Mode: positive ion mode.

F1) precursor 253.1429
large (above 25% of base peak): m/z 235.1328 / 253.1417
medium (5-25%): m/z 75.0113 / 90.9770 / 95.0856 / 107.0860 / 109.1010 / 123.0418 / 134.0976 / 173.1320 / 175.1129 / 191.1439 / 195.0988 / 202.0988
Formula candidates: C14H21O4+ (55% of fragment height). If right, neutral C14H20O4, [M+H]+. Under C14H21O4+: assigned ions: 235.1328 C14H19O3+, 191.1439 C13H19O+, 173.1320 C13H17+, 109.1010 C8H13+, 107.0860 C8H11+, 95.0856 C7H11+. Mass differences fit H2O to 235.1328. Observed at 380 s.

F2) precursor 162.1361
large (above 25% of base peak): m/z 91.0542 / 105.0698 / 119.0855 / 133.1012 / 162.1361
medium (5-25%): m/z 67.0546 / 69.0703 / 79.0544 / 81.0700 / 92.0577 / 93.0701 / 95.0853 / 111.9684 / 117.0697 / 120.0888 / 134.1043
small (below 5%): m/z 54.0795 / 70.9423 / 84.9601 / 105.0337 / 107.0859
Composition C12H17+; not identified further. What was isolated is the M+1 isotope of that ion. Observed at 328 s.

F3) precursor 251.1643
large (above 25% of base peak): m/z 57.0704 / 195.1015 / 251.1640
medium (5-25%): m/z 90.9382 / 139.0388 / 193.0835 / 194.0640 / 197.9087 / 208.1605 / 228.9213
Tentatively 3,5-Di-Tert-Butyl-4-Hydroxybenzoic Acid, CC(C)(C)c1cc(C(=O)O)cc(C(C)(C)C)c1O (C15H22O3, [M+H]+). Likely class: Benzene and substituted derivatives. Observed at 338 s.
Ranked candidates for C15H22O3 [M+H]+: 0.69 3,5-Di-Tert-Butyl-4-Hydroxybenzoic Acid, CC(C)(C)c1cc(C(=O)O)cc(C(C)(C)C)c1O; 0.31 other
Annotated peaks: 57.0704 = C4H9+; 139.0388 = C7H7O3+; 195.1015 = C11H15O3+ (loss of C4H8); 251.1640 = C15H23O3+ precursor

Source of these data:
Species: Pseudomonas psychrophila
Mass spectrometer: Q Exactive
Preparation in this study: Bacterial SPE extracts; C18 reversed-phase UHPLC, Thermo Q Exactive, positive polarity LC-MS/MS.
Sample metadata: method: C18 RP, positive, Q Exactive
Title: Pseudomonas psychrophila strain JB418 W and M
Keywords: bacteria, cheese culture
Accession: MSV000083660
